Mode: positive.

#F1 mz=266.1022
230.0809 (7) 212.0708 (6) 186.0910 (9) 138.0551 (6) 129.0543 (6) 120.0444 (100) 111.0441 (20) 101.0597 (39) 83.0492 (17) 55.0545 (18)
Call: Likely 2-(5-carboxypentanoylamino)benzoic acid, O=C(O)CCCCC(=O)Nc1ccccc1C(=O)O (C13H15NO5, [M+H]+). Class: Benzene and substituted derivatives. Estimated probability 0.75.
Peak formulas, by exact mass: 55.0545: C4H7+; 83.0492: C5H7O+; 101.0597: C5H9O2+; 111.0441: C6H7O2+; 120.0444: C7H6NO+; 129.0543: C6H9O3+; 138.0551: C7H8NO2+; 186.0910: C12H12NO+; 212.0708: C13H10NO2+; 230.0809: C13H12NO3+
Chance of each structure for C13H15NO5 [M+H]+: 2-(5-carboxypentanoylamino)benzoic acid, O=C(O)CCCCC(=O)Nc1ccccc1C(=O)O, p=75%; not listed, p=25%

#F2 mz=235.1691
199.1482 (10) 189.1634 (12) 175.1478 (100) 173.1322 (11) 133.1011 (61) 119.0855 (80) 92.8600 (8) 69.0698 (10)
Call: Ion C15H23O2+, likely [M+H]+ of C15H22O2; structure open. Estimated probability 0.83.
Peak formulas, by exact mass: 69.0698: C5H9+; 119.0855: C9H11+; 133.1011: C10H13+; 173.1322: C13H17+; 175.1478: C13H19+; 189.1634: C14H21+; 199.1482: C15H19+
Chance of each structure for C15H22O2 [M+H]+: CC1(C)CCC=C2C1CCC1(C)OC(=O)CC21, p=15%; CC1(C)CCCC2(C)C3CC(=O)OC3=CCC12, p=9%; not listed, p=76%

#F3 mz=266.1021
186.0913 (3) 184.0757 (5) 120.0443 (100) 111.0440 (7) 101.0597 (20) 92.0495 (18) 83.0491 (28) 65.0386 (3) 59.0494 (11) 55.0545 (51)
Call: Tentatively 2-(5-carboxypentanoylamino)benzoic acid, O=C(O)CCCCC(=O)Nc1ccccc1C(=O)O (C13H15NO5, [M+H]+). Class: Benzene and substituted derivatives. Estimated probability 0.69.
Peak formulas, by exact mass: 55.0545: C4H7+; 59.0494: C3H7O+; 83.0491: C5H7O+; 92.0495: C6H6N+; 101.0597: C5H9O2+; 111.0440: C6H7O2+; 120.0443: C7H6NO+; 184.0757: C12H10NO+
Chance of each structure for C13H15NO5 [M+H]+: 2-(5-carboxypentanoylamino)benzoic acid, O=C(O)CCCCC(=O)Nc1ccccc1C(=O)O, p=69%; not listed, p=31%

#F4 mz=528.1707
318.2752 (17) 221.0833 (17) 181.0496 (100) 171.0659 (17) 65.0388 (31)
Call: Ion formula probably C23H30NO13+. A better scan would help confirm this. Estimated probability 0.79.
Peak formulas, by exact mass: 65.0388: C5H5+; 171.0659: C8H11O4+; 181.0496: C9H9O4+; 221.0833: C15H11NO+•

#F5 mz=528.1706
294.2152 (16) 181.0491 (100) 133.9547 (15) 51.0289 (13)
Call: Ion formula probably C23H30NO13+. A better scan would help confirm this. Estimated probability 0.79.
Peak formulas, by exact mass: 181.0491: C9H9O4+

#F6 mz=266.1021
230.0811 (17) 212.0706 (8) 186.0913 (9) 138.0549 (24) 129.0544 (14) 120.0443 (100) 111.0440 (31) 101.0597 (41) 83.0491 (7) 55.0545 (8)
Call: Likely 2-(5-carboxypentanoylamino)benzoic acid, O=C(O)CCCCC(=O)Nc1ccccc1C(=O)O (C13H15NO5, [M+H]+). Class: Benzene and substituted derivatives. Estimated probability 0.75.
Peak formulas, by exact mass: 55.0545: C4H7+; 83.0491: C5H7O+; 101.0597: C5H9O2+; 111.0440: C6H7O2+; 120.0443: C7H6NO+; 129.0544: C6H9O3+; 138.0549: C7H8NO2+; 186.0913: C12H12NO+; 212.0706: C13H10NO2+; 230.0811: C13H12NO3+
Chance of each structure for C13H15NO5 [M+H]+: 2-(5-carboxypentanoylamino)benzoic acid, O=C(O)CCCCC(=O)Nc1ccccc1C(=O)O, p=75%; not listed, p=25%

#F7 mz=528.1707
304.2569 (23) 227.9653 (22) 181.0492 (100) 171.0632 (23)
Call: Ion formula probably C23H30NO13+. Estimated probability 0.81.
Peak formulas, by exact mass: 181.0492: C9H9O4+
Chance of each structure for C23H26O13 [M+NH4]+: COc1cc(C(=O)O)ccc1OC1OC(CO)C(O)C(O)C1OC(=O)c1cc(OC)c(O)c(OC)c1, p=7%; COc1cc(C(=O)O)ccc1OC1OC(COC(=O)c2cc(OC)c(O)c(OC)c2)C(O)C(O)C1O, p=3%; not listed, p=90%

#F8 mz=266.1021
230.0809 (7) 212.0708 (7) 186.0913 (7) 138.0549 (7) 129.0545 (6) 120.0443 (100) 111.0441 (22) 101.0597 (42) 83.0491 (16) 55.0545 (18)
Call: Likely 2-(5-carboxypentanoylamino)benzoic acid, O=C(O)CCCCC(=O)Nc1ccccc1C(=O)O (C13H15NO5, [M+H]+). Class: Benzene and substituted derivatives. Estimated probability 0.75.
Peak formulas, by exact mass: 55.0545: C4H7+; 83.0491: C5H7O+; 101.0597: C5H9O2+; 111.0441: C6H7O2+; 120.0443: C7H6NO+; 129.0545: C6H9O3+; 138.0549: C7H8NO2+; 186.0913: C12H12NO+; 212.0708: C13H10NO2+; 230.0809: C13H12NO3+
Chance of each structure for C13H15NO5 [M+H]+: 2-(5-carboxypentanoylamino)benzoic acid, O=C(O)CCCCC(=O)Nc1ccccc1C(=O)O, p=75%; not listed, p=25%
